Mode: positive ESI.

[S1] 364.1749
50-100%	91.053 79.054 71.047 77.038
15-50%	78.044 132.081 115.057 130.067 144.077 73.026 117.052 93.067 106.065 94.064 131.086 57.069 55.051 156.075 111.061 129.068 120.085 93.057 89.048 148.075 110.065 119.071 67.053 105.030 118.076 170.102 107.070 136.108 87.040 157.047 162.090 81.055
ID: By mass alone: 132.081 C9H10N+, 131.086 C10H11+, 106.065 C7H8N+, 77.038 C6H5+, 57.069 C4H9+. RT = 87 s

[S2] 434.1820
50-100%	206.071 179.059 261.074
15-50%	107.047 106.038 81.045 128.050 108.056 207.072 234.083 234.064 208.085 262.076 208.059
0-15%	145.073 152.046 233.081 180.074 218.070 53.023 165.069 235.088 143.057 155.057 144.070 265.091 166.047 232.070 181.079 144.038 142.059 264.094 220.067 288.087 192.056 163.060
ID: By mass alone: 81.045 C4H5N2+. RT = 89 s

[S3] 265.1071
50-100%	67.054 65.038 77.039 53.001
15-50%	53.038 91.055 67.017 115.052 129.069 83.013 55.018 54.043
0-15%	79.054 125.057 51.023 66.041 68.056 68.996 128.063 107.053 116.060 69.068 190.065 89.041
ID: Assigned ions: 67.054 C5H7+, 65.038 C5H5+. Ion C14H17O5+, likely [M+H]+ of C14H16O5; structure open. RT = 89 s

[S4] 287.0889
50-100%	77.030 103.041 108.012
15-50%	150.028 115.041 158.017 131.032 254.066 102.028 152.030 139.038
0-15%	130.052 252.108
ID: Composition C14H16NaO5+; not identified further. Another ion of the same compound would help confirm this. Some main peaks are unassigned, so the spectrum may be mixed. RT = 90 s

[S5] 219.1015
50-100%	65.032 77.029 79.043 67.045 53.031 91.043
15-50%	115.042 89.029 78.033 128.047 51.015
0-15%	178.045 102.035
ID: Composition C13H15O3+; not identified further. This scan alone may not settle the call. Some main peaks are unassigned, so the spectrum may be mixed. RT = 90 s

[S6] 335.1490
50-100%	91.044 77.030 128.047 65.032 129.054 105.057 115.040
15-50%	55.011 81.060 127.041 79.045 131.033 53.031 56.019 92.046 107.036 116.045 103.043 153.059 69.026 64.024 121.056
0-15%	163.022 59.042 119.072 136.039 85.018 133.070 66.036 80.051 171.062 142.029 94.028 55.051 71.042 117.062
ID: Tentative composition C18H23O6+. This scan alone may not settle the call. Some main peaks are unassigned, so the spectrum may be mixed. RT = 94 s

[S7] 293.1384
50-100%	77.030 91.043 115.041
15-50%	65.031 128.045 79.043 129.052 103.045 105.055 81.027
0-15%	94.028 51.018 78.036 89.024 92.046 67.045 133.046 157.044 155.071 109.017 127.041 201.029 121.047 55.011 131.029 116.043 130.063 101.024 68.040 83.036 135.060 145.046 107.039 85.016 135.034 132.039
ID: Tentative composition C16H21O5+. This scan alone may not settle the call. Some main peaks are unassigned, so the spectrum may be mixed. RT = 94 s

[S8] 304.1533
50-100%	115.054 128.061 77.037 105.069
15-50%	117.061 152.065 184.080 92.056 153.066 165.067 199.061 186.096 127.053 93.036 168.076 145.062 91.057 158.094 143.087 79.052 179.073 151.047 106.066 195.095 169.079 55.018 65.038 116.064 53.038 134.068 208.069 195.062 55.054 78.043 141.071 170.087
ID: Peaks explained: 115.054 C9H7+, 105.069 C8H9+, 77.037 C6H5+. Ion C17H22NO4+, likely [M+H]+ of C17H21NO4; structure open. RT = 97 s

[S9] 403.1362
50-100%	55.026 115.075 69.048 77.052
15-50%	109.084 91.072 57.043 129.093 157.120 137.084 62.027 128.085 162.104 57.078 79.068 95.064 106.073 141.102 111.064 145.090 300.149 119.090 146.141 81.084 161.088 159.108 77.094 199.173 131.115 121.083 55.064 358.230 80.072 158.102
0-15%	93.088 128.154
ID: Tentative composition C19H24NaO8+. This scan alone may not settle the call. Some main peaks are unassigned, so the spectrum may be mixed. RT = 98 s

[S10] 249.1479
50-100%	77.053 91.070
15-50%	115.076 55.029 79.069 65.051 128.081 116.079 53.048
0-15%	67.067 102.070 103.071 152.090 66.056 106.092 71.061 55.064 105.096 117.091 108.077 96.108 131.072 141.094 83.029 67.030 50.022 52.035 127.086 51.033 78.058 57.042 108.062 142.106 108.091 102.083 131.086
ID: Composition C15H21O3+; not identified further. This scan alone may not settle the call. Some main peaks are unassigned, so the spectrum may be mixed. RT = 98 s

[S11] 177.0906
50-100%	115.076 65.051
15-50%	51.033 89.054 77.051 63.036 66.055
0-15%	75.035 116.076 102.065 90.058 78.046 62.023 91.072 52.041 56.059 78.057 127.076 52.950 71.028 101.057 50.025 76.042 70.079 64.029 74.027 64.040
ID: Composition C11H13O2+; not identified further. This scan alone may not settle the call. Some main peaks are unassigned, so the spectrum may be mixed. RT = 98 s

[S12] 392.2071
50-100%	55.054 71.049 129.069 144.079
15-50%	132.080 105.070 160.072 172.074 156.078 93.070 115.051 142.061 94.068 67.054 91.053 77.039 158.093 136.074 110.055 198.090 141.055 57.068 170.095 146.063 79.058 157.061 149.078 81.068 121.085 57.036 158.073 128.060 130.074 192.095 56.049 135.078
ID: By mass alone: 121.085 C5H13O3+, 93.070 C7H9+, 77.039 C6H5+, 56.049 C3H6N+, 55.054 C4H7+. Formula candidates: C20H31N3O3P+ (96% of fragment height). RT = 102 s

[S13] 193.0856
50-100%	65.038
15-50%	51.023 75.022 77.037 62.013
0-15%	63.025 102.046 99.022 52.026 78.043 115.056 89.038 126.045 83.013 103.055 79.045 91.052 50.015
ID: Main product ions: 103.055 C8H7+, 89.038 C7H5+, 83.013 C4H3O2+, 65.038 C5H5+, 51.023 C4H3+. Ion C11H13O3+, likely [M+H]+ of C11H12O3; structure open. RT = 102 s

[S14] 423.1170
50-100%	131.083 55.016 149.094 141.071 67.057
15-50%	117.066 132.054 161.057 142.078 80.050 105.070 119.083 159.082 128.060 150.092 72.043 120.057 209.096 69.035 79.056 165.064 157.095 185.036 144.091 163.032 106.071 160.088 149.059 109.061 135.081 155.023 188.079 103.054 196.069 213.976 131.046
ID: By mass alone: 105.070 C8H9+, 103.054 C8H7+, 80.050 C5H6N+, 72.043 C3H6NO+. RT = 102 s

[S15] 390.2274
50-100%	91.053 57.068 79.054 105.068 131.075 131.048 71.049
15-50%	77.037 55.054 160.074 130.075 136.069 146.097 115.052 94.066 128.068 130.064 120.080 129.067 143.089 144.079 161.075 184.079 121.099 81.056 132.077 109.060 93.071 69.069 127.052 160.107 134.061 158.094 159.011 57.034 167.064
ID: By mass alone: 120.080 C8H10N+, 94.066 C6H8N+, 93.071 C7H9+, 69.069 C5H9+, 57.068 C4H9+, 57.034 C3H5O+, 55.054 C4H7+. Possible markers: 120.080 (phenylalanine immonium). RT = 133 s

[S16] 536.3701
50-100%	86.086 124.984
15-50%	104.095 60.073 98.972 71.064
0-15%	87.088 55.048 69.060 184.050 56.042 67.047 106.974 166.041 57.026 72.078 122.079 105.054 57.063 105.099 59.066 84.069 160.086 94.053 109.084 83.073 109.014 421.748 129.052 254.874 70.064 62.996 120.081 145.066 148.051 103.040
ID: Composition C27H55NO7P+; not identified further. This scan alone may not settle the call. Some main peaks are unassigned, so the spectrum may be mixed. RT = 138 s

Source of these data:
Sample origin: Antarctic bacteria
Mass spectrometer: Agilent QTOF
Sample: medium: ES; treatment: lipopolysaccharide (LPS)
Study: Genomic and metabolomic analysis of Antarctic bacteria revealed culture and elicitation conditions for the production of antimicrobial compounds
